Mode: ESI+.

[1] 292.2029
117.030 3 | 119.047 14 | 120.048 3 | 129.066 4 "C5H9N2O2+" | 129.112 3 | 129.139 3 | 133.993 4 | 147.007 4 | 147.045 81 "C9H7O2+" | 148.049 10 | 155.120 3 | 172.004 4 | 184.083 3 | 204.102 88 "C12H14NO2+" | 205.107 10 | 206.108 4 | 210.977 3 | 214.988 3 | 221.116 5 | 221.930 4 | 244.903 4 | 247.113 5 | 251.012 3 | 275.106 3 | 275.177 31 "C16H23N2O2+" | 276.190 4 | 290.162 3 | 292.201 100 "C16H26N3O2+ precursor"
What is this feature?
Likely formula C16H25N3O2 ([M+H]+, ion C16H26N3O2+). A better scan would help confirm this. (p = 0.89). Eluted at 2.8 min.
Chance of each structure for C16H25N3O2 [M+H]+: NCCCCNCCCNC(=O)C=Cc1ccc(O)cc1 (in silico) 9%; NCCCCNCCCNC(=O)C=Cc1cccc(O)c1 (in silico) 4%; p-Coumaroyl spermidine, NCCCNCCCCNC(=O)C=Cc1ccc(O)cc1 4%; other 83%

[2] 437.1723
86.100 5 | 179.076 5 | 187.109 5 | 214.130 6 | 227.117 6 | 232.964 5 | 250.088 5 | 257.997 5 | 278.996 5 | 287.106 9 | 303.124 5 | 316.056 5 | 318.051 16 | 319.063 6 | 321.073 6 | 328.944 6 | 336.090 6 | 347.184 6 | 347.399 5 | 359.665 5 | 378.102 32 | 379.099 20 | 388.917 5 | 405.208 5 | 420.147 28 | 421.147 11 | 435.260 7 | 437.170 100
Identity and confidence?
Best ion formula, uncertain: C24H25N2O6+. A better scan would help confirm this. Eluted at 3.2 min.

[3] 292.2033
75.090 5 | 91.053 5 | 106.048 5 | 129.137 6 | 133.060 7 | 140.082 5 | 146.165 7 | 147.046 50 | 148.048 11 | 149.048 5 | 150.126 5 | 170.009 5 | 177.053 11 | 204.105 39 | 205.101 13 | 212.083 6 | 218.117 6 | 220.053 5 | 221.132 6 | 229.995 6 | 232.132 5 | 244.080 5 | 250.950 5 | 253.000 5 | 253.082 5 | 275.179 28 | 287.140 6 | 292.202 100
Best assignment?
Best ion formula, uncertain: C16H26N3O2+. Possibly formed in the source. Eluted at 2.8 min.

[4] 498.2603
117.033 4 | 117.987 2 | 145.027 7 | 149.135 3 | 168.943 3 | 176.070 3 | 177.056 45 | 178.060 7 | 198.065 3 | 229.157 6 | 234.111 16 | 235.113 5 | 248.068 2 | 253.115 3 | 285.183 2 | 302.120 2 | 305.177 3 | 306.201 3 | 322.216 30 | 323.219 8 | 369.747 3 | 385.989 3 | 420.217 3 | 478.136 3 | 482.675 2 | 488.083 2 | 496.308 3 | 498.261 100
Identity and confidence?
Ion formula C27H36N3O6+; adduct and structure open. Eluted at 2.9 min.

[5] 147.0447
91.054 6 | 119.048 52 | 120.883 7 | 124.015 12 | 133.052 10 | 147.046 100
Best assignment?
Ion formula C9H7O2+; adduct and structure open. Possibly formed in the source. Eluted at 2.8 min.

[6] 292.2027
75.091 3 "C3H11N2+" | 101.075 5 | 113.120 3 | 115.004 3 | 119.050 20 "C8H7O+" | 130.045 3 | 146.959 4 | 147.044 79 "C9H7O2+" | 148.045 7 | 155.120 3 | 164.796 4 | 166.068 3 | 180.997 4 | 189.091 4 "C12H13O2+" | 198.096 4 | 203.980 3 | 204.071 5 | 204.103 67 "C12H14NO2+" | 221.131 9 | 227.097 3 | 241.015 4 | 245.081 4 | 266.136 3 | 274.196 5 | 275.178 25 | 276.172 4 "C15H22N3O2+" | 282.692 6 | 292.203 100 "C16H26N3O2+ precursor"
Which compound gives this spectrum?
Likely formula C16H25N3O2 ([M+H]+, ion C16H26N3O2+). A better scan would help confirm this. (p = 0.87). Eluted at 2.8 min.
Chance of each structure for C16H25N3O2 [M+H]+: NCCCCNCCCNC(=O)C=Cc1ccc(O)cc1 (in silico) 9%; NCCCCNCCCNC(=O)C=Cc1cccc(O)c1 (in silico) 5%; other 86%

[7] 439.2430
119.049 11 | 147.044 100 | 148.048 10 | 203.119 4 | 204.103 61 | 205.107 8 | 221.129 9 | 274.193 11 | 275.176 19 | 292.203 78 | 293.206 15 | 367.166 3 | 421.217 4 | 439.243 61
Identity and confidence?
Likely Dicoumaroyl Spermidine, O=C(C=Cc1ccc(O)cc1)NCCCCNCCCNC(=O)C=Cc1ccc(O)cc1 or a close isomer (C25H31N3O4, [M+H]+). What was isolated is the M+1 isotope of that ion. (p = 0.74). Eluted at 2.8 min.

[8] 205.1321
83.023 1 "C3H3N2O+" | 101.950 1 | 119.050 1 | 144.993 1 | 154.037 1 | 159.091 1 "C8H12N2Na+" | 162.023 1 | 163.005 1 | 173.067 1 | 178.095 1 | 178.121 12 "C9H17NNaO+" | 179.032 1 | 179.129 1 | 183.002 1 | 183.112 1 | 185.995 1 | 193.097 1 | 194.069 1 | 196.129 1 | 201.042 1 | 202.836 1 | 203.089 1 | 203.140 1 | 205.132 100 "C10H18N2NaO+ precursor"
What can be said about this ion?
Ion formula C10H18N2NaO+; adduct and structure open. A better scan would help confirm this. (p = 0.93). Eluted at 3.0 min.

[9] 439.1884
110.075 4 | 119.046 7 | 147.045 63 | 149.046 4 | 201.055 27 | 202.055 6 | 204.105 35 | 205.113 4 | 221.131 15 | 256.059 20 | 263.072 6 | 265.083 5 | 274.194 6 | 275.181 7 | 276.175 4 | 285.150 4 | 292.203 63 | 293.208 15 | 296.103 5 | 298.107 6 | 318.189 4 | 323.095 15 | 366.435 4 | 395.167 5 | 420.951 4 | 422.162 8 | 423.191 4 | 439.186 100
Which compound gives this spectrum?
Best ion formula, uncertain: C24H27N2O6+. A better scan would help confirm this. Eluted at 2.7 min.

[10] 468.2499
119.051 2 | 145.030 10 "C9H5O2+" | 147.045 11 "C9H7O2+" | 148.048 4 | 177.017 1 | 177.055 34 "C10H9O3+" | 178.061 5 | 203.116 1 | 204.102 12 "C12H14NO2+" | 205.109 1 | 218.117 1 | 221.133 1 | 233.132 1 | 234.113 11 "C13H16NO3+" | 235.119 1 | 274.196 4 | 275.175 2 "C16H23N2O2+" | 292.203 14 "C16H26N3O2+" | 293.205 3 | 304.202 2 "C17H26N3O2+" | 305.190 4 "C22H25O+" | 318.191 1 | 322.213 18 "C17H28N3O3+" | 323.218 6 | 397.179 1 | 451.220 2 | 452.224 1 | 468.251 100 "C26H34N3O5+ precursor"
What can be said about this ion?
Tentatively COc1cc(C=CC(=O)NCCCCN(CCCN)C(=O)C=Cc2ccc(O)cc2)ccc1O or a related isomer (C26H33N3O5, [M+H]+). Likely class: Cinnamic acids and derivatives. (p = 0.53). Eluted at 2.9 min.
Chance of each structure for C26H33N3O5 [M+H]+: COc1cc(C=CC(=O)NCCCCN(CCCN)C(=O)C=Cc2ccc(O)cc2)ccc1O 12%; COc1cc(C=CC(=O)NCCCCNCCCNC(=O)C=Cc2ccc(O)cc2)ccc1O 11%; COc1cc(C=CC(=O)N(CCCCN)CCCNC(=O)C=Cc2ccc(O)cc2)ccc1O 10%; COc1cc(C=CC(=O)NCCCNCCCCNC(=O)C=Cc2ccc(O)cc2)ccc1O 5%; other 62%

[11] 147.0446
91.049 3 | 97.028 5 "C5H5O2+" | 119.050 60 "C8H7O+" | 120.053 14 | 124.011 7 | 124.042 4 | 147.044 100 "C9H7O2+ precursor"
What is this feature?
Ion formula C9H7O2+; adduct and structure open. A better scan would help confirm this. (p = 0.98). Eluted at 2.8 min.

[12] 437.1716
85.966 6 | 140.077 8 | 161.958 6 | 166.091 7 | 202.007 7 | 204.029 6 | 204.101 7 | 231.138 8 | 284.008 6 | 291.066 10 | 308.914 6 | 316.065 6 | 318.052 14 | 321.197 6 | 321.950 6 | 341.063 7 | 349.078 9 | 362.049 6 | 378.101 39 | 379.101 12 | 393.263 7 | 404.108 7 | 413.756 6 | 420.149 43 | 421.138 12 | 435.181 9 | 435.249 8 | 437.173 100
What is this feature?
Best ion formula, uncertain: C24H25N2O6+. A better scan would help confirm this. Eluted at 3.2 min.

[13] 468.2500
86.097 1 "C5H12N+" | 117.035 4 | 119.050 1 "C8H7O+" | 129.138 2 | 145.029 7 "C9H5O2+" | 146.031 1 | 147.046 14 | 148.048 3 | 149.059 3 | 177.055 29 "C10H9O3+" | 178.060 4 | 203.120 1 "C12H15N2O+" | 204.100 13 | 205.107 2 | 221.129 2 "C12H17N2O2+" | 234.113 10 "C13H16NO3+" | 235.117 2 | 274.195 5 "C18H26O2+•" | 275.178 5 | 292.201 20 "C16H26N3O2+" | 293.207 4 | 304.204 3 "C17H26N3O2+" | 305.185 2 "C17H25N2O3+" | 322.214 13 "C17H28N3O3+" | 323.218 3 | 397.176 2 "C22H25N2O5+" | 451.224 3 "C26H31N2O5+" | 468.250 100 "C26H34N3O5+ precursor"
Annotation?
Tentatively COc1cc(C=CC(=O)NCCCCN(CCCN)C(=O)C=Cc2ccc(O)cc2)ccc1O or a related isomer (C26H33N3O5, [M+H]+). Likely class: Cinnamic acids and derivatives. (p = 0.53). Eluted at 2.8 min.
Chance of each structure for C26H33N3O5 [M+H]+: COc1cc(C=CC(=O)NCCCCN(CCCN)C(=O)C=Cc2ccc(O)cc2)ccc1O 12%; COc1cc(C=CC(=O)NCCCCNCCCNC(=O)C=Cc2ccc(O)cc2)ccc1O 11%; COc1cc(C=CC(=O)N(CCCCN)CCCNC(=O)C=Cc2ccc(O)cc2)ccc1O 10%; COc1cc(C=CC(=O)NCCCNCCCCNC(=O)C=Cc2ccc(O)cc2)ccc1O 5%; other 62%

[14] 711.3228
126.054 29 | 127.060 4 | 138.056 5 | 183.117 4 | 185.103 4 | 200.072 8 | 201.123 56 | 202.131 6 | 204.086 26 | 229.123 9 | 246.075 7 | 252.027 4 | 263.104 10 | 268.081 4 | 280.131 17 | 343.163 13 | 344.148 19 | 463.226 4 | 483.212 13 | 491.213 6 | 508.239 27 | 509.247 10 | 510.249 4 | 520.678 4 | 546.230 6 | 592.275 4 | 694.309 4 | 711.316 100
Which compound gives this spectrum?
Small ions: 138.056 C7H8NO2+. Eluted at 2.7 min.

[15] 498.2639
86.098 3 | 128.992 3 | 140.069 5 | 144.890 3 | 145.028 14 | 146.033 4 | 172.151 4 | 177.055 47 "C10H9O3+" | 178.058 6 | 234.113 12 "C13H16NO3+" | 235.119 3 | 251.146 3 | 269.195 3 | 304.170 3 "C21H22NO+" | 304.202 6 "C17H26N3O2+" | 305.185 6 | 318.919 3 | 319.143 3 "C20H19N2O2+" | 322.215 41 | 323.215 5 | 386.017 3 | 404.718 3 | 432.135 3 | 450.533 3 | 481.237 3 "C27H33N2O6+" | 491.309 3 | 495.282 3 | 498.258 100 "C27H36N3O6+ precursor"
What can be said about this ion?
Tentatively Di-feruloyl-spermidine, COc1cc(C=CC(=O)NCCCCNCCCNC(=O)C=Cc2ccc(O)c(OC)c2)ccc1O or a related isomer (C27H35N3O6, [M+H]+). (p = 0.58). Eluted at 2.9 min.
Chance of each structure for C27H35N3O6 [M+H]+: Di-feruloyl-spermidine, COc1cc(C=CC(=O)NCCCCNCCCNC(=O)C=Cc2ccc(O)c(OC)c2)ccc1O 44%; other 56%

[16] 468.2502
117.032 2 | 119.050 3 "C8H7O+" | 120.052 2 | 145.028 18 | 147.043 24 "C7H5N3O+•" | 149.057 3 | 177.054 40 "C10H9O3+" | 178.058 6 | 203.119 2 "C12H15N2O+" | 204.103 15 "C12H14NO2+" | 205.101 2 "C16H13+" | 219.083 2 | 234.113 8 "C13H16NO3+" | 251.154 2 "C17H19N2+" | 274.193 4 "C16H24N3O+" | 275.179 3 "C21H23+" | 292.168 2 | 292.204 23 "C16H26N3O2+" | 293.209 7 | 304.208 2 "C22H26N+" | 305.188 3 "C17H25N2O3+" | 306.191 2 | 322.215 17 | 323.223 3 | 451.224 2 "C26H31N2O5+" | 452.222 2 "C25H30N3O5+" | 462.742 2 | 468.250 100 "C26H34N3O5+ precursor"
Identity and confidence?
Tentatively COc1cc(C=CC(=O)NCCCCN(CCCN)C(=O)C=Cc2ccc(O)cc2)ccc1O or a related isomer (C26H33N3O5, [M+H]+). Likely class: Cinnamic acids and derivatives. (p = 0.53). Eluted at 2.8 min.
Chance of each structure for C26H33N3O5 [M+H]+: COc1cc(C=CC(=O)NCCCCN(CCCN)C(=O)C=Cc2ccc(O)cc2)ccc1O 12%; COc1cc(C=CC(=O)NCCCCNCCCNC(=O)C=Cc2ccc(O)cc2)ccc1O 11%; COc1cc(C=CC(=O)N(CCCCN)CCCNC(=O)C=Cc2ccc(O)cc2)ccc1O 10%; COc1cc(C=CC(=O)NCCCNCCCCNC(=O)C=Cc2ccc(O)cc2)ccc1O 5%; other 62%

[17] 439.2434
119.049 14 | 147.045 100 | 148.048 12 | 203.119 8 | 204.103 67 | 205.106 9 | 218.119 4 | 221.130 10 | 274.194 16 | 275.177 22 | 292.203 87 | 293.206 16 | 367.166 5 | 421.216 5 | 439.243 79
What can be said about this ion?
[M+H]+ of C25H31N3O4; best candidate, uncertain: Dicoumaroyl Spermidine, O=C(C=Cc1ccc(O)cc1)NCCCCNCCCNC(=O)C=Cc1ccc(O)cc1. What was isolated is the M+1 isotope of that ion. (p = 0.50). Eluted at 2.8 min.

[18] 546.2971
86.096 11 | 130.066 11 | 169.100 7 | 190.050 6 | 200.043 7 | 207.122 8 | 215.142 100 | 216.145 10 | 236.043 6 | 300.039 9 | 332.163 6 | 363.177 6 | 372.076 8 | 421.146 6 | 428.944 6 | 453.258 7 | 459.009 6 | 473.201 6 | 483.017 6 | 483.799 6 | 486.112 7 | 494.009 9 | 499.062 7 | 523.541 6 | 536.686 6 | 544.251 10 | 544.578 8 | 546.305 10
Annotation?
Small ions: 130.066 C9H8N+, 86.096 C5H12N+. Eluted at 2.9 min.

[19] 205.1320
79.054 1 "C6H7+" | 102.971 1 | 105.062 1 | 116.995 1 | 126.954 1 | 146.062 1 | 168.145 1 | 176.977 1 | 178.122 17 "C9H17NNaO+" | 178.152 1 | 179.128 2 | 182.022 2 | 194.880 1 | 196.131 3 | 196.159 1 | 197.137 1 | 200.964 1 | 203.130 1 | 205.132 100
Which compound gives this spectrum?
Ion formula C10H18N2NaO+; adduct and structure open. A better scan would help confirm this. (p = 0.93). Eluted at 3.0 min.

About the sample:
Species: Homo sapiens
Mass spectrometer: impact
Preparation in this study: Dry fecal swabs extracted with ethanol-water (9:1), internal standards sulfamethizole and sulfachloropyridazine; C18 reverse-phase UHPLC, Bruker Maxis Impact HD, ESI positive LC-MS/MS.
Run details: method: C18 reverse phase, ESI positive, Maxis Impact HD; material: feces; time: day 18; clinical group: healthy; extract: ethanol-water (9:1)
Dataset: Malawi Legume Study
